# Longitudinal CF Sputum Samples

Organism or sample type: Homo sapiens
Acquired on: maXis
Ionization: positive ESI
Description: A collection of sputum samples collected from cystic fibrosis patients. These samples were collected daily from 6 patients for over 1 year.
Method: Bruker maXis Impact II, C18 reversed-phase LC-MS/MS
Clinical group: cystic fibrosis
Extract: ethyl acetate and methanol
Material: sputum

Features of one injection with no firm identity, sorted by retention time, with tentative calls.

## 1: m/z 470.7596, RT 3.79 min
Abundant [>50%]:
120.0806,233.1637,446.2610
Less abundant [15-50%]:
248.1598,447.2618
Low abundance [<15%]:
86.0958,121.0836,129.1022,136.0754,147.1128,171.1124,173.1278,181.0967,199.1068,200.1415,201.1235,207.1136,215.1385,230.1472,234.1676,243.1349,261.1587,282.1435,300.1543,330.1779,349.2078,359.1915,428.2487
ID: Fragments with one fitting formula: 171.1124 C8H15N2O2+, 147.1128 C6H15N2O2+, 136.0754 C8H10NO+, 129.1022 C6H13N2O+, 120.0806 C8H10N+, 86.0958 C5H12N+. Commonly read as 120.0806 (phenylalanine immonium), though other structures fit. No confident formula. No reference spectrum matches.

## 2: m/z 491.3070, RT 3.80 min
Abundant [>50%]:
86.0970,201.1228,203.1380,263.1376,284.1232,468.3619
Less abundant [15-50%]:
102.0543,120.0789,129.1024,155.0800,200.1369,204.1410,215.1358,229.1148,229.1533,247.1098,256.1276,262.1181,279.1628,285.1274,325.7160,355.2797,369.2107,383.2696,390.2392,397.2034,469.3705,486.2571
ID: Fragments with one fitting formula: 129.1024 C6H13N2O+, 102.0543 C4H8NO2+. No confident formula. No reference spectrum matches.

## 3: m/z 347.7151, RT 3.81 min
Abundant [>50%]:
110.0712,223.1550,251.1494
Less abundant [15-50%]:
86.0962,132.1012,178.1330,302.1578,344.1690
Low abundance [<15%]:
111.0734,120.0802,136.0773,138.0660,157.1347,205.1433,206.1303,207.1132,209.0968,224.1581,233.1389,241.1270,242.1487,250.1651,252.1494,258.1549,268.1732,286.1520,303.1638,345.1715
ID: Fragments with one fitting formula: 138.0660 C6H8N3O+, 120.0802 C8H10N+, 110.0712 C5H8N3+, 86.0962 C5H12N+. Commonly read as 110.0712 (histidine immonium), 86.0962 (leucine or isoleucine immonium), though other structures fit. No confident formula. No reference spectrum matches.

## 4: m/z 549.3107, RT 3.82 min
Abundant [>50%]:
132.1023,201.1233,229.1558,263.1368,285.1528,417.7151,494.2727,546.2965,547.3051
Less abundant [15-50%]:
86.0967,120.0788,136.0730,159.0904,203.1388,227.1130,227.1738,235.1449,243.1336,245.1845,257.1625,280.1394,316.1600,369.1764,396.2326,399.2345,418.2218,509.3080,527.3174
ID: Fragments with one fitting formula: 132.1023 C6H14NO2+, 86.0967 C5H12N+. Commonly read as 86.0967 (leucine or isoleucine immonium), though other structures fit. No confident formula. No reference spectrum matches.

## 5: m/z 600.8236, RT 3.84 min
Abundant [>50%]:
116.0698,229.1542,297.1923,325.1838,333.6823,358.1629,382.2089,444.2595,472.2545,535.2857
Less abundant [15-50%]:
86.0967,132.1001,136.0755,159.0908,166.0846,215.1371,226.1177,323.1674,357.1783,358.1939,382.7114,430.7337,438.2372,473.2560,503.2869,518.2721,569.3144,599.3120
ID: Fragments with one fitting formula: 159.0908 C10H11N2+, 136.0755 C8H10NO+, 116.0698 C5H10NO2+, 86.0967 C5H12N+. Commonly read as 159.0908 (tryptophan immonium), 136.0755 (tyrosine immonium), 86.0967 (leucine or isoleucine immonium), though other structures fit. No confident formula. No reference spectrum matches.

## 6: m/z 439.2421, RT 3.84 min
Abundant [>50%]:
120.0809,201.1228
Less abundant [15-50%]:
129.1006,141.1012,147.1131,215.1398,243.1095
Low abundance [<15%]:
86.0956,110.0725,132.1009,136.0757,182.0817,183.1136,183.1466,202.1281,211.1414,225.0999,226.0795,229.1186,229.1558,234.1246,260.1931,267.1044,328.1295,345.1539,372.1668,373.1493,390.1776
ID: Ion formula probably C22H35N2O7+. A better scan would help confirm this.
Peaks: 86.0956: C5H12N+ | 120.0809: C8H10N+ | 132.1009: C6H14NO2+ | 136.0757: C8H10NO+ | 141.1012: C7H13N2O+ | 147.1131: C6H15N2O2+ | 182.0817: C9H12NO3+ | 201.1228: C9H17N2O3+ | 229.1186: C10H17N2O4+ | 234.1246: C14H18O3+• | 243.1095: C11H17NO5+•

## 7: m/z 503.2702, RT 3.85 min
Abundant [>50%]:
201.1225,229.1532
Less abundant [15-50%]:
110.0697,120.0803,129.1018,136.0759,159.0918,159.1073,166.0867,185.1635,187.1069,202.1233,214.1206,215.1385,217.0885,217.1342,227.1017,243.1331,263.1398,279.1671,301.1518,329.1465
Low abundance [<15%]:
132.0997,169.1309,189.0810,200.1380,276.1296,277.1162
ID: Ion formula probably C22H39N4O9+. This spectrum alone may not be enough to confirm it.
Peaks: 120.0803: C8H10N+ | 129.1018: C6H13N2O+ | 136.0759: C8H10NO+ | 159.0918: C10H11N2+ | 166.0867: C9H12NO2+ | 185.1635: C10H21N2O+ | 187.1069: C8H15N2O3+ | 200.1380: C9H18N3O2+ | 201.1225: C9H17N2O3+ | 214.1206: C12H14N4+• | 215.1385: C10H19N2O3+ | 217.0885: C16H11N+• | 227.1017: C10H15N2O4+ | 229.1532: C11H21N2O3+ | 243.1331: C11H19N2O4+ | 301.1518: C14H23NO6+• | 329.1465: C15H23NO7+•

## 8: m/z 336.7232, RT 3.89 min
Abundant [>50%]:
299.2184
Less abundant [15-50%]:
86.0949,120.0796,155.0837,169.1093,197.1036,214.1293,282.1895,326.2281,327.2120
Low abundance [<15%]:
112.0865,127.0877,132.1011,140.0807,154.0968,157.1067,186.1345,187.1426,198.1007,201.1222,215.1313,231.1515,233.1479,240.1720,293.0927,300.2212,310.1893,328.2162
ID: Fragments with one fitting formula: 112.0865 C5H10N3+. No confident formula. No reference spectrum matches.

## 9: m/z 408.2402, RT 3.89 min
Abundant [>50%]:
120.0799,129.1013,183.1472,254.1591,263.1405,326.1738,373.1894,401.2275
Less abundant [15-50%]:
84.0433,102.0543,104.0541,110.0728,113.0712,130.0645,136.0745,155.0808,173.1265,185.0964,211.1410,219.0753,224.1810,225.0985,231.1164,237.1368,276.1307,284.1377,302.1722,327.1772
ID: Fragments with one fitting formula: 130.0645 C9H8N+, 120.0799 C8H10N+, 113.0712 C5H9N2O+, 102.0543 C4H8NO2+. Commonly read as 130.0645 (indole methylene), 120.0799 (phenylalanine immonium), though other structures fit. No confident formula. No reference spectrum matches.

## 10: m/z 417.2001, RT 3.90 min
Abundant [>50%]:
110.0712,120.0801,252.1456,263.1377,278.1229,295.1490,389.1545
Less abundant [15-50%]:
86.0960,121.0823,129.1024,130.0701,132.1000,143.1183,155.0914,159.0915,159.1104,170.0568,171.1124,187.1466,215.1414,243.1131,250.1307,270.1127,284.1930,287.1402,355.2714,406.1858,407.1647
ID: Fragments with one fitting formula: 171.1124 C8H15N2O2+, 159.0915 C10H11N2+, 143.1183 C7H15N2O+, 129.1024 C6H13N2O+, 120.0801 C8H10N+, 110.0712 C5H8N3+, 86.0960 C5H12N+. Commonly read as 159.0915 (tryptophan immonium), 120.0801 (phenylalanine immonium), 110.0712 (histidine immonium), though other structures fit. No confident formula. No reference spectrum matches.

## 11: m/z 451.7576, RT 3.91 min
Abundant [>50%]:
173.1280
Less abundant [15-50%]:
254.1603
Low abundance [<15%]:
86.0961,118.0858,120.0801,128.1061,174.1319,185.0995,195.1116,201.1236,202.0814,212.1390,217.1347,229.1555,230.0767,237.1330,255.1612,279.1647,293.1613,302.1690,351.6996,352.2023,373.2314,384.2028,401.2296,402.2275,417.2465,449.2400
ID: Fragments with one fitting formula: 173.1280 C8H17N2O2+, 120.0801 C8H10N+, 86.0961 C5H12N+. No confident formula. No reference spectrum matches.

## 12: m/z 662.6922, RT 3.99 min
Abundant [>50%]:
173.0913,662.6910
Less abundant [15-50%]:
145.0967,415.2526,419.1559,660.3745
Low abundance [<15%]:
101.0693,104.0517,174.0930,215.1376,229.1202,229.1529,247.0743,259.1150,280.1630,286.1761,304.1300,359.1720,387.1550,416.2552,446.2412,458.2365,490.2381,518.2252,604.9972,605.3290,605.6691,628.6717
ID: Fragments with one fitting formula: 173.0913 C7H13N2O3+, 145.0967 C6H13N2O2+. No confident formula. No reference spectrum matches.

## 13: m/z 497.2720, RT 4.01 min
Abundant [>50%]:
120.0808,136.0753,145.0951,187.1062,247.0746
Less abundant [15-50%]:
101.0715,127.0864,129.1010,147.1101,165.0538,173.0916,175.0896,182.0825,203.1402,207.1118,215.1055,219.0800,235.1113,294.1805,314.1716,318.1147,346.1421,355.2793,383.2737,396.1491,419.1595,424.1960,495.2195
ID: Fragments with one fitting formula: 173.0916 C7H13N2O3+, 136.0753 C8H10NO+, 127.0864 C6H11N2O+, 120.0808 C8H10N+. Commonly read as 136.0753 (tyrosine immonium), 120.0808 (phenylalanine immonium), though other structures fit. No confident formula. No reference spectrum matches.

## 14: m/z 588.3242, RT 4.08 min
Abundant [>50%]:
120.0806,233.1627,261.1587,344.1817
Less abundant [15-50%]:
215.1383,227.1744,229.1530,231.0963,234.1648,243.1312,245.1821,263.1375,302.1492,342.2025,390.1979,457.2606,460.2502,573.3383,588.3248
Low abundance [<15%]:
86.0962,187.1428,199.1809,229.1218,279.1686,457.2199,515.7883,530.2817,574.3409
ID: Fragments with one fitting formula: 120.0806 C8H10N+, 86.0962 C5H12N+. Commonly read as 120.0806 (phenylalanine immonium), though other structures fit. No confident formula. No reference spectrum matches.

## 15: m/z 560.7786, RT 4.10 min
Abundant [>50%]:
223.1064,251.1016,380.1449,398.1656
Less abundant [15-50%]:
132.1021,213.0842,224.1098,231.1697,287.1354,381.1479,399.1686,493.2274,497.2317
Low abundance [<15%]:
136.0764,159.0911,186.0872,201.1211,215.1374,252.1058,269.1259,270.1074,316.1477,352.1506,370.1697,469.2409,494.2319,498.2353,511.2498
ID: Fragments with one fitting formula: 159.0911 C10H11N2+, 132.1021 C6H14NO2+. No confident formula. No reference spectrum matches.

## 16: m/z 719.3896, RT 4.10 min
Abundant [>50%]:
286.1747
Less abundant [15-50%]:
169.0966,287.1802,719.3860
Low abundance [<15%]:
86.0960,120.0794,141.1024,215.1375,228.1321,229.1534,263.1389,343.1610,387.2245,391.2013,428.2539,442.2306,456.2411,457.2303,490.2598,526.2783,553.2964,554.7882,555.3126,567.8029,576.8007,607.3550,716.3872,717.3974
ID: Fragments with one fitting formula: 169.0966 C8H13N2O2+, 86.0960 C5H12N+. No confident formula. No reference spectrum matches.

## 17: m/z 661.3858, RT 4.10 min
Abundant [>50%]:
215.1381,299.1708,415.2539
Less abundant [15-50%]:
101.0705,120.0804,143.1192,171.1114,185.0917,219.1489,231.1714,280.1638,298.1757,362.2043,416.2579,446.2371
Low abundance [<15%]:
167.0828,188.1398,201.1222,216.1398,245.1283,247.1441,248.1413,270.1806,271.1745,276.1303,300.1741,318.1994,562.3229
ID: Fragments with one fitting formula: 120.0804 C8H10N+, 101.0705 C4H9N2O+. Commonly read as 120.0804 (phenylalanine immonium), though other structures fit. No confident formula. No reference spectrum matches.

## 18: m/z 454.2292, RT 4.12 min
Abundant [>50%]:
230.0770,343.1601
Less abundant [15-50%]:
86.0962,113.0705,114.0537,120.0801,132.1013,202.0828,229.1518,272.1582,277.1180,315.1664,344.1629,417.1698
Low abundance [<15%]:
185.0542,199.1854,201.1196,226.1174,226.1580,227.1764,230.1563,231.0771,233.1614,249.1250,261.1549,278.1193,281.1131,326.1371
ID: Fragments with one fitting formula: 120.0801 C8H10N+, 113.0705 C5H9N2O+, 86.0962 C5H12N+. Commonly read as 120.0801 (phenylalanine immonium), though other structures fit. No confident formula. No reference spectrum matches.

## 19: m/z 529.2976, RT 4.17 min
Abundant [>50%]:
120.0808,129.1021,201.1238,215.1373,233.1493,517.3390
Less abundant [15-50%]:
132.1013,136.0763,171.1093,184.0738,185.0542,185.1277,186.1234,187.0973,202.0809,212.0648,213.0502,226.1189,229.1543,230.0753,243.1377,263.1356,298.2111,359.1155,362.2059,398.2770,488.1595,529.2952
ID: Fragments with one fitting formula: 129.1021 C6H13N2O+, 120.0808 C8H10N+. Commonly read as 120.0808 (phenylalanine immonium), though other structures fit. No confident formula. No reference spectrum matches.
